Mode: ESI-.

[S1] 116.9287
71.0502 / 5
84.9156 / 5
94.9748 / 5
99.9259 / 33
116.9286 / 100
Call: Likely inorganic or metal-containing ion. tR 125 s. Collision energy 77.

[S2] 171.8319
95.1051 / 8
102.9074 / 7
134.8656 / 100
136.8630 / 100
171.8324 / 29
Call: Likely inorganic or metal-containing ion. tR 117 s. Collision energy 77.

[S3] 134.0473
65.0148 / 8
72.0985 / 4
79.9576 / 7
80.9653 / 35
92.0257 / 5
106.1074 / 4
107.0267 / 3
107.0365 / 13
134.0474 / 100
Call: Ion formula C5H4N5-; adduct and structure open. tR 118 s. Collision energy 77.

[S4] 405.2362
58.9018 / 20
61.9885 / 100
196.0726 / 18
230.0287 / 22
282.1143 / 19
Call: Candidate ion formulas, none certain: C17H33N4O7- (score 0.11, explains 51%). tR 119 s. Collision energy 77.

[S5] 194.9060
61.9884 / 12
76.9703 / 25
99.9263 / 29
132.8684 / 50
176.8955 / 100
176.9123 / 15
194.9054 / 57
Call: Likely inorganic or metal-containing ion. This scan alone may not settle the call. tR 122 s. Collision energy 77.

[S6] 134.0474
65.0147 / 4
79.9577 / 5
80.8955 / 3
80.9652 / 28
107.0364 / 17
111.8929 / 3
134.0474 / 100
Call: Ion formula C5H4N5-; adduct and structure open. tR 125 s. Collision energy 77.

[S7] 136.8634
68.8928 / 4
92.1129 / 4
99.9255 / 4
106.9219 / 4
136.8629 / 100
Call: Likely inorganic or metal-containing ion. This scan alone may not settle the call. The spectrum may be mixed. tR 123 s. Collision energy 77.

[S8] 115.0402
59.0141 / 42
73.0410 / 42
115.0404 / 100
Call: Ion formula C5H7O3-; adduct and structure open. This scan alone may not settle the call. tR 125 s. Collision energy 77.

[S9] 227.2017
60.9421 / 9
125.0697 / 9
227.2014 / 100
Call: Ion formula C14H27O2-; adduct and structure open. This scan alone may not settle the call. tR 124 s. Collision energy 77.

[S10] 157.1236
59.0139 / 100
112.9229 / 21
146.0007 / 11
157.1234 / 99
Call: Ion C9H17O2-, likely [M-H]- of C9H18O2; structure open. The spectrum may be mixed. tR 120 s. Collision energy 77.
Fragment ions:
- 59.0139 C2H3O2-
- 157.1234 C9H17O2- (precursor)
Chance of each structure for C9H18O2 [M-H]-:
- Heptyl acetate, CCCCCCCOC(C)=O (28%)
- other (72%)

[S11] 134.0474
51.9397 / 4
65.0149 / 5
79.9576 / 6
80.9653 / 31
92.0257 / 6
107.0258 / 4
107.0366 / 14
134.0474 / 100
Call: Ion formula C5H4N5-; adduct and structure open. tR 121 s. Collision energy 77.

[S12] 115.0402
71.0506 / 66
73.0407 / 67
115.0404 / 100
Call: Ion C5H7O3-, likely [M-H]- of C5H8O3; structure open. tR 117 s. Collision energy 77.

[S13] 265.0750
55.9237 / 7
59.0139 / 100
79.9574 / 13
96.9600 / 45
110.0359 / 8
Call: Ion C10H17O6S-, likely [M-H]- of C10H18O6S; structure open. This scan alone may not settle the call. tR 118 s. Collision energy 77.
Fragment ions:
- 59.0139 C2H3O2-
- 96.9600 HO4S-

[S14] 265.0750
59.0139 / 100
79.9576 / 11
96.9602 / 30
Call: Ion C10H17O6S-, likely [M-H]- of C10H18O6S; structure open. This scan alone may not settle the call. tR 121 s. Collision energy 77.
Fragment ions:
- 59.0139 C2H3O2-
- 96.9602 HO4S-

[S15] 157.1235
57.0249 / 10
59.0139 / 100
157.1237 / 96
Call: Ion C9H17O2-, likely [M-H]- of C9H18O2; structure open. This scan alone may not settle the call. The spectrum may be mixed. tR 123 s. Collision energy 77.
Fragment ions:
- 59.0139 C2H3O2-
- 157.1237 C9H17O2- (precursor)
Chance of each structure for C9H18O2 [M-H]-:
- Heptyl acetate, CCCCCCCOC(C)=O (26%)
- other (74%)

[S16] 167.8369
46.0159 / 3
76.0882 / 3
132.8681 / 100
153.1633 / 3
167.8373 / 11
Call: Likely inorganic or metal-containing ion. tR 116 s. Collision energy 77.

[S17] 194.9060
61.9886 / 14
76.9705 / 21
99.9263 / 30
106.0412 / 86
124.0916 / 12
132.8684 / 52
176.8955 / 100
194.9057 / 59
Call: Likely inorganic or metal-containing ion. tR 118 s. Collision energy 77.

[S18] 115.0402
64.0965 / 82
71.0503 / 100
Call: Ion C5H7O3-, likely [M-H]- of C5H8O3; structure open. This scan alone may not settle the call. tR 121 s. Collision energy 77.
Fragment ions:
- 71.0503 C4H7O-
Chance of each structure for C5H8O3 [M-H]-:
- 3-Oxopentanoic acid, CCC(=O)CC(=O)O (25%)
- Levulinic acid, CC(=O)CCC(=O)O (7%)
- 5-oxopentanoate, O=CCCCC(=O)O (7%)
- 2-Hydroxy-3-methylbut-2-enoic acid, CC(C)=C(O)C(=O)O (5%)
- other (56%)

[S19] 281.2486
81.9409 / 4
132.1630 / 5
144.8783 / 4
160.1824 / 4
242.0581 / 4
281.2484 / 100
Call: Ion formula C18H33O2-; adduct and structure open. May be an in-source fragment. tR 120 s. Collision energy 77.

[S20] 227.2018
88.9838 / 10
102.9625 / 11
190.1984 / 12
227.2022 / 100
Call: Ion formula C14H27O2-; adduct and structure open. May be an in-source fragment. tR 120 s. Collision energy 77.

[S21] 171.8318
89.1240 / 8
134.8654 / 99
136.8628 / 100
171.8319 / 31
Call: Likely inorganic or metal-containing ion. This scan alone may not settle the call. tR 121 s. Collision energy 77.

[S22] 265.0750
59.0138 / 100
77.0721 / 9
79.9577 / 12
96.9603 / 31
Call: Ion formula C10H17O6S-; adduct and structure open. This scan alone may not settle the call. tR 124 s. Collision energy 77.
Fragment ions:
- 59.0138 C2H3O2-
- 96.9603 HO4S-

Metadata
Organism: Escherichia coli
Mass spectrometer: Thermo Orbitrap Exploris 240
Preparation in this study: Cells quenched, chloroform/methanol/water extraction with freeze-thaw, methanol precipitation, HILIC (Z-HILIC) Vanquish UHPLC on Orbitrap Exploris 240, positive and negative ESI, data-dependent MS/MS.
Dose: 4x MIC
Time: 4 h
Strain: clinical isolate
Material: bacterial cell pellet
Data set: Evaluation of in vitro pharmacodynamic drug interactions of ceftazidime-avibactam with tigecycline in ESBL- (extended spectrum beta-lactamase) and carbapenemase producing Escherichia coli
